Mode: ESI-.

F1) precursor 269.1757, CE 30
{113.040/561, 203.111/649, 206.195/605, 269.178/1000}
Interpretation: Ion formula probably C15H25O4-. A better scan would help confirm this. The spectrum may be mixed. Elutes at 12.2 min.

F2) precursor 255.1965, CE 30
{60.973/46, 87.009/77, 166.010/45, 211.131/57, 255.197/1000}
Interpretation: Ion formula probably C15H27O3-. The spectrum may be mixed. Elutes at 12.2 min.

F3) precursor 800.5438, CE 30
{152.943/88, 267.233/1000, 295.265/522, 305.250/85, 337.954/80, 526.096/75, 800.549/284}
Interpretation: Ion formula probably C43H79NO10P-. A better scan would help confirm this. Estimated probability 0.83. Elutes at 12.2 min.
Peak formulas, by exact mass: 267.233: C17H31O2-; 295.265: C19H35O2-; 800.549: C43H79NO10P- (precursor)

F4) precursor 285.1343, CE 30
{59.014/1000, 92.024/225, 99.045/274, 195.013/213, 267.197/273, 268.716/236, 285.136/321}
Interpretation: Ion formula probably C14H21O6-. Estimated probability 0.65. The spectrum may be mixed. Elutes at 12.2 min.
Peak formulas, by exact mass: 59.014: C2H3O2-; 99.045: C5H7O2-; 285.136: C14H21O6- (precursor)

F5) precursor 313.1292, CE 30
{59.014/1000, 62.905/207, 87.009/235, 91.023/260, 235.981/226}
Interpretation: Ion formula probably C15H21O7-. Estimated probability 0.64. The spectrum may be mixed. Elutes at 12.2 min.
Peak formulas, by exact mass: 59.014: C2H3O2-; 87.009: C3H3O3-

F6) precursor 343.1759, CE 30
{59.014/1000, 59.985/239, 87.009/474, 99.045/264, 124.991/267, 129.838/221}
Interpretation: Ion formula probably C17H27O7-. Estimated probability 0.69. The spectrum may be mixed. Elutes at 12.2 min.
Peak formulas, by exact mass: 59.014: C2H3O2-; 87.009: C3H3O3-; 99.045: C5H7O2-

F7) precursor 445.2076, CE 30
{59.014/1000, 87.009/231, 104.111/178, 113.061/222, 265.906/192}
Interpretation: Ion formula probably C21H33O10-. A better scan would help confirm this. Estimated probability 0.88. The spectrum may be mixed. Elutes at 12.2 min.
Peak formulas, by exact mass: 59.014: C2H3O2-; 87.009: C3H3O3-; 113.061: C6H9O2-

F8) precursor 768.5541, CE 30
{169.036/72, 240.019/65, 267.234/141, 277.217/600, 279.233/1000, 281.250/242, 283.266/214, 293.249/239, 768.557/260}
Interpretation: [M-H]- of PE 38:3, C43H80NO8P. A better scan would help confirm this. Estimated probability 0.92. Elutes at 12.2 min.
Peak formulas, by exact mass: 267.234: C17H31O2-; 277.217: C18H29O2-; 279.233: C18H31O2-; 281.250: C18H33O2-; 293.249: C19H33O2-; 768.557: C43H79NO8P- (precursor)

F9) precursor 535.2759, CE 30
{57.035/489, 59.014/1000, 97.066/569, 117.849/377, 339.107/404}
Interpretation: Ion formula probably C25H43O12-. Another ion of the same compound would help confirm this. Estimated probability 0.66. Elutes at 12.2 min.
Peak formulas, by exact mass: 57.035: C3H5O-; 59.014: C2H3O2-; 97.066: C6H9O-

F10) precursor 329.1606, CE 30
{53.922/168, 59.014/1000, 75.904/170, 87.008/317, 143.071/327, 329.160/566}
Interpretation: Ion formula probably C16H25O7-. A better scan would help confirm this. Estimated probability 0.89. The spectrum may be mixed. Elutes at 12.2 min.
Peak formulas, by exact mass: 59.014: C2H3O2-; 87.008: C3H3O3-; 143.071: C7H11O3-; 329.160: C16H25O7- (precursor)

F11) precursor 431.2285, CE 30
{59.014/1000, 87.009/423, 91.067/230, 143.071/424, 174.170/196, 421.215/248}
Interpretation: Ion formula probably C21H35O9-. Estimated probability 0.68. Elutes at 12.2 min.
Peak formulas, by exact mass: 59.014: C2H3O2-; 87.009: C3H3O3-; 143.071: C7H11O3-

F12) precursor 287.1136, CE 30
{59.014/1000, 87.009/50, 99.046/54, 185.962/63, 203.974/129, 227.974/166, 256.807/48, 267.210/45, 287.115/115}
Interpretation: Ion formula probably C13H19O7-. Estimated probability 0.56. The spectrum may be mixed. Elutes at 12.2 min.
Peak formulas, by exact mass: 59.014: C2H3O2-; 87.009: C3H3O3-; 99.046: C5H7O2-; 287.115: C13H19O7- (precursor)

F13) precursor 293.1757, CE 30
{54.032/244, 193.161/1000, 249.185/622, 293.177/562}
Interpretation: C17H25O4-; most likely C17H26O4 as [M-H]-. No structure assigned. Estimated probability 0.72. Elutes at 12.2 min.
Chance of each structure for C17H26O4 [M-H]-: CC(C(=O)O)C(=O)OC1(C(C)C)C2CC3CC(C2)CC1C3 (9%); CC(C(=O)O)C(=O)OC1(C(C)C)CC2CC1C1CCCC21 (5%); other (86%)
Peak formulas, by exact mass: 193.161: C13H21O-; 293.177: C17H25O4- (precursor)

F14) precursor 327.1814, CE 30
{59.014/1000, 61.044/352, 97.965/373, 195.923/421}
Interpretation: Ion formula C17H27O6-; adduct and structure open. A better scan would help confirm this. The spectrum may be mixed. Elutes at 12.2 min.

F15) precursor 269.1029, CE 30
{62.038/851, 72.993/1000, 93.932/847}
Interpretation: Ion formula probably C13H17O6-. The spectrum may be mixed. Elutes at 12.2 min.

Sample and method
Organism: Caenorhabditis elegans
Instrument: Thermo Orbitrap ID-X Tribrid
Preparation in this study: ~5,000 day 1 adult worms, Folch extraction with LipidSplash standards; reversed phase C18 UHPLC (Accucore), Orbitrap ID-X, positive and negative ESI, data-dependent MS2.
Medium: NGM plates with OP50, 51 mM NaCl
Method: negative mode lipidomics, C18
Time: day 1 adult
Genotype: wild type
Material: whole worms (day 1 adults)
Study: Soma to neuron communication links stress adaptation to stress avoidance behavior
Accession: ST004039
